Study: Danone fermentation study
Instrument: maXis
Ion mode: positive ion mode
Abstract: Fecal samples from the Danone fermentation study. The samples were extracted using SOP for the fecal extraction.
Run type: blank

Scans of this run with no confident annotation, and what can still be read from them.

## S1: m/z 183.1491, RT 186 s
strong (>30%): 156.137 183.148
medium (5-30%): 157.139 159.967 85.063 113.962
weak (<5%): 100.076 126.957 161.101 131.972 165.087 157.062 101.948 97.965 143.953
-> The ion is C10H19N2O+. This scan alone may not settle the call.

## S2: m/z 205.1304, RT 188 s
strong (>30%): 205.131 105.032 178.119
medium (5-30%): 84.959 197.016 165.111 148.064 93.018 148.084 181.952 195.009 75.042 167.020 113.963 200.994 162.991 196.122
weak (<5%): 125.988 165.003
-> The ion is C10H18N2NaO+. This scan alone may not settle the call.

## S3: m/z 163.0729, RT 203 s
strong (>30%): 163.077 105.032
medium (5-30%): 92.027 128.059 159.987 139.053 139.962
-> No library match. No formula scored well.

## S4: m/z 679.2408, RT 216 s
strong (>30%): 365.135 337.104
medium (5-30%): 366.142 338.112 [C18H16N3O4+]
weak (<5%): 387.743 497.977 366.100 339.866 367.145 557.261 550.550 618.263 573.936 277.269 391.082 371.082 463.914 318.848 243.101 373.080 388.017 398.042 572.534 246.987 582.940 429.097 636.832
-> Ion C35H35N8O5S+, likely [M+H]+ of C35H34N8O5S; structure open. This scan alone may not settle the call.
Ranked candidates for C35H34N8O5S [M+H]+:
[C-]#[N+]C(=Cc1cc2c(s1)-c1ccc(N(C)CCOC(=O)NCc3ccc(COc4nc(N)nc5nc[nH]c45)cc3)cc1C2(C)C)C(=O)OC, p=22%
COC(=O)C(C#N)=Cc1cc2c(s1)-c1ccc(N(C)CCOC(=O)NCc3ccc(COc4nc(N)nc5nc[nH]c45)cc3)cc1C2(C)C, p=13%
none of these, p=65%

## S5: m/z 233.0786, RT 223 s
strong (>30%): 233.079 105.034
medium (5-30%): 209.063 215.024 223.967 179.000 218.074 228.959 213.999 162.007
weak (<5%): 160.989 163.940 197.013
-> The ion is C11H14NaO4+. This ion alone may not settle the call.

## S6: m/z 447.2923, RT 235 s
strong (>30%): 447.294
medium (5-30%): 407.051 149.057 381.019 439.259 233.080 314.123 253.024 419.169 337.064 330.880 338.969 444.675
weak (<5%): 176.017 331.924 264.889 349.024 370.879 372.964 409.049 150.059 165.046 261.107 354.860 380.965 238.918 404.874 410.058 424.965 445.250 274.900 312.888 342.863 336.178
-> Tentative composition C21H44NaO8+. This ion alone may not settle the call.

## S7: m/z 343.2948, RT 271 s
strong (>30%): 163.074 [C10H11O2+ (C9H28N2O lost)] 240.231 [C15H30NO+ (C4H9NO2 lost)]
medium (5-30%): 105.031 164.080 241.237
weak (<5%): 314.024 343.292 [precursor] 289.033 268.913 341.404 227.751 182.966
-> Tentative composition C19H39N2O3+. This scan alone may not settle the call.

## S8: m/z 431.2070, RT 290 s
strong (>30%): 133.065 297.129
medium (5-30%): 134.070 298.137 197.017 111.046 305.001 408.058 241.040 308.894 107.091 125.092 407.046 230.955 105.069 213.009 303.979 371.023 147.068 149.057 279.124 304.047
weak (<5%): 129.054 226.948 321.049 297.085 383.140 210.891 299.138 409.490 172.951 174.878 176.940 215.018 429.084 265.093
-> Tentative composition C24H31O7+. This scan alone may not settle the call.

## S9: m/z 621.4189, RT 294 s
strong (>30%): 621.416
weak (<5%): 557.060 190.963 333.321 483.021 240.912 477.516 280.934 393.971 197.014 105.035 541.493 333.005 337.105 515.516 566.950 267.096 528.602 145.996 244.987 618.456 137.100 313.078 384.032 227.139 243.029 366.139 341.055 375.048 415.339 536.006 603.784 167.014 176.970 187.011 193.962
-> The ion is C30H62NaO11+. This ion alone may not settle the call.

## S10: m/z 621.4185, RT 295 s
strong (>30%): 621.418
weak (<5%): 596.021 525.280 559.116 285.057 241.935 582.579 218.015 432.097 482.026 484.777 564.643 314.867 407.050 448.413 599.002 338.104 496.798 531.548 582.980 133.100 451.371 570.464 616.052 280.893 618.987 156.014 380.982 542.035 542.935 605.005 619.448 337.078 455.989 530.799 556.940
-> Tentative composition C30H62NaO11+. This ion alone may not settle the call.

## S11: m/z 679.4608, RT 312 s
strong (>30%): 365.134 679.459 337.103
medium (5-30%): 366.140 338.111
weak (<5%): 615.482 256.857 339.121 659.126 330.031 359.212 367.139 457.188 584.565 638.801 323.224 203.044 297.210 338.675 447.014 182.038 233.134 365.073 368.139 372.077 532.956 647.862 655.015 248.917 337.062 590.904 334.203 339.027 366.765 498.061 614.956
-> Tentative composition C33H68NaO12+. This ion alone may not settle the call.

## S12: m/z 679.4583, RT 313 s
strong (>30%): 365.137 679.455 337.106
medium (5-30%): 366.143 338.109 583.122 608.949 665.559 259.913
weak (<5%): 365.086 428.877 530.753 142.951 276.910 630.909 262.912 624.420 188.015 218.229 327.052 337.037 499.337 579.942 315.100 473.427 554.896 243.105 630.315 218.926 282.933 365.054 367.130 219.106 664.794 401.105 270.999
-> Tentative composition C33H68NaO12+. This ion alone may not settle the call.

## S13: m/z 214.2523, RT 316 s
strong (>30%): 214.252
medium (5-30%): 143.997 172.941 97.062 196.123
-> Tentative composition C14H32N+.

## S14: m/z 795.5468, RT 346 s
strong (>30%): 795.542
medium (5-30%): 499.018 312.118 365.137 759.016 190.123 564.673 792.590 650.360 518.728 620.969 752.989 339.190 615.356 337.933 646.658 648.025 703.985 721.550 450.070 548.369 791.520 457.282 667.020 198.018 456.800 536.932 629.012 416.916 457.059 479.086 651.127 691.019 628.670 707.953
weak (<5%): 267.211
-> Tentative composition C39H80NaO14+. This ion alone may not settle the call.

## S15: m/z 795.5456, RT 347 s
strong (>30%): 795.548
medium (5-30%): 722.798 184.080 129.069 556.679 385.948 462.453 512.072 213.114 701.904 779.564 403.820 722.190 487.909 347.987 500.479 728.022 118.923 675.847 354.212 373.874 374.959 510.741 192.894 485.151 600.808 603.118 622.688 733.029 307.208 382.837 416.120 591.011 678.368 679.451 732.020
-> Tentative composition C39H80NaO14+. This ion alone may not settle the call.

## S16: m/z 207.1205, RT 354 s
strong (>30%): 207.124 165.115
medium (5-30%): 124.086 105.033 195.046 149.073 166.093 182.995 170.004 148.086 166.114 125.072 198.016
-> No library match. No formula scored well. Low-mass fragments fit 125.072 C6H9N2O+, 124.086 C6H10N3+.
